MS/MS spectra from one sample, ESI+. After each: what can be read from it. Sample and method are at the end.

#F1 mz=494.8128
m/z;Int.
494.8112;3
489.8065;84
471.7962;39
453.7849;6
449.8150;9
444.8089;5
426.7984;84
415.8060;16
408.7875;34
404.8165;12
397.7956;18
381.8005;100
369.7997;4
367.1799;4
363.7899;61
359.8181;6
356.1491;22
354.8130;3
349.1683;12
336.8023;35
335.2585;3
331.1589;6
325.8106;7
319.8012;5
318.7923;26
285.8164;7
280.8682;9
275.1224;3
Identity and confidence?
Likely inorganic or metal-containing ion. (p = 0.80). It comes off at 8.5 min.

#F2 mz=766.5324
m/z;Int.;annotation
766.5372;5;C39H76NO13+ precursor
749.5053;5;C39H73O13+ loss of NH3
335.2579;6;C21H35O3+
309.1956;2;
291.2320;41;C19H31O2+
273.2215;6;C19H29O+
255.1600;2;
247.2061;24;C17H27O+
235.1336;3;
221.1384;6;C10H21O5+
211.1328;3;
193.1227;2;
191.1066;4;
177.1124;25;C8H17O4+
175.0967;6;C8H15O4+
165.0910;8;C10H13O2+
149.0964;3;
147.0805;5;C10H11O+
133.0861;82;C6H13O3+
131.0704;13;C6H11O3+
127.1487;2;
121.0652;7;C8H9O+
117.0918;3;
89.0603;100;C4H9O2+
87.0446;28;C4H7O2+
85.1018;22;C6H13+
71.0863;31;C5H11+
57.0708;13;C4H9+
Best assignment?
Tentatively CCCCCCCCCc1ccc(OCCOCCOCCOCCOCCOCCOCCOCCOCCOCCOCCOCCO)cc1 or a related isomer (C39H72O13, [M+NH4]+). (p = 0.52). It comes off at 8.5 min.
Candidates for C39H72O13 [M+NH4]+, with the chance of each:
- CCCCCCCCCc1ccc(OCCOCCOCCOCCOCCOCCOCCOCCOCCOCCOCCOCCO)cc1 (0.33)
- CCCCCCC(C)(C)c1ccc(OCCOCCOCCOCCOCCOCCOCCOCCOCCOCCOCCOCCO)cc1 (0.04)
- other (0.63)

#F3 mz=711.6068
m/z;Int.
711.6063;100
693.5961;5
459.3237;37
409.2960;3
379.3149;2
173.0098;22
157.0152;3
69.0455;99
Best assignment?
Low-mass fragments fit 69.0455 C3H5N2+. Candidate ion formulas, none certain: C45H79N2O4+ (74% of fragment height). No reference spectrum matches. It comes off at 8.5 min.

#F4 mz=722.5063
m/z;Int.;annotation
705.4784;6;C37H69O12+ loss of NH3
335.2570;7;C21H35O3+
317.2475;3;
291.2320;46;C19H31O2+
289.2522;4;
273.2213;4;C19H29O+
247.2058;24;C17H27O+
221.1386;6;C10H21O5+
211.1329;5;C12H19O3+
209.1171;5;C12H17O3+
193.1224;3;
191.1070;4;C12H15O2+
177.1124;31;C8H17O4+
175.0968;7;C8H15O4+
167.1065;3;
165.0914;10;C10H13O2+
149.0963;5;C10H13O+
147.0804;10;C10H11O+
133.0861;95;C6H13O3+
131.0705;12;C6H11O3+
121.0653;8;C8H9O+
107.0706;3;
89.0603;100;C4H9O2+
87.0447;29;C4H7O2+
85.1018;19;C6H13+
73.0655;3;
71.0863;34;C5H11+
57.0708;13;C4H9+
Identity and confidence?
Tentatively CCCCCCCCCc1ccc(OCCOCCOCCOCCOCCOCCOCCOCCOCCOCCOCCO)cc1 or a related isomer (C37H68O12, [M+NH4]+). Likely class: Phenol ethers. (p = 0.53). It comes off at 8.5 min.
Candidates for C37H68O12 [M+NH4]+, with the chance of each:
- CCCCCCCCCc1ccc(OCCOCCOCCOCCOCCOCCOCCOCCOCCOCCOCCO)cc1 (0.37)
- CCCCCCC(C)(C)c1ccc(OCCOCCOCCOCCOCCOCCOCCOCCOCCOCCOCCO)cc1 (0.11)
- CCC(C)CCC(CC)c1ccc(OCCOCCOCCOCCOCCOCCOCCOCCOCCOCCOCCO)cc1 (0.06)
- other (0.46)

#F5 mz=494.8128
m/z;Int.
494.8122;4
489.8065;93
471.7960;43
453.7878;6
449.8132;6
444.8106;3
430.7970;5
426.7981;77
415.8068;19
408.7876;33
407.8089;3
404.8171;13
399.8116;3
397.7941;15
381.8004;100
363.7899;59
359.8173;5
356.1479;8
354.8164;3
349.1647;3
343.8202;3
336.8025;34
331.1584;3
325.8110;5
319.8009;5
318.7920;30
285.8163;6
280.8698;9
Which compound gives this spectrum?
Likely inorganic or metal-containing ion. (p = 0.80). It comes off at 8.5 min.

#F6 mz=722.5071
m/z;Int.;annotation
620.0643;9;
536.9668;8;
536.8810;7;
444.1883;7;
356.7588;7;
335.2589;11;C21H35O3+
291.2323;28;C19H31O2+
247.2064;23;C17H27O+
177.1125;38;C8H17O4+
165.0914;10;C10H13O2+
147.0806;7;C10H11O+
133.0863;65;C6H13O3+
131.0699;17;C6H11O3+
104.0766;7;
97.9388;7;
89.0603;100;C4H9O2+
87.0447;22;C4H7O2+
85.1016;15;C6H13+
71.0863;24;C5H11+
56.0780;7;
Identity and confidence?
Tentatively CCCCCCCCCc1ccc(OCCOCCOCCOCCOCCOCCOCCOCCOCCOCCOCCO)cc1 or a related isomer (C37H68O12, [M+NH4]+). (p = 0.52). It comes off at 8.5 min.
Candidates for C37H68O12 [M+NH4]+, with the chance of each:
- CCCCCCCCCc1ccc(OCCOCCOCCOCCOCCOCCOCCOCCOCCOCCOCCO)cc1 (0.37)
- CCCCCCC(C)(C)c1ccc(OCCOCCOCCOCCOCCOCCOCCOCCOCCOCCOCCO)cc1 (0.11)
- CCC(C)CCC(CC)c1ccc(OCCOCCOCCOCCOCCOCCOCCOCCOCCOCCOCCO)cc1 (0.06)
- other (0.46)

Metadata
Species: Anemone
Instrument: Orbitrap Fusion
Run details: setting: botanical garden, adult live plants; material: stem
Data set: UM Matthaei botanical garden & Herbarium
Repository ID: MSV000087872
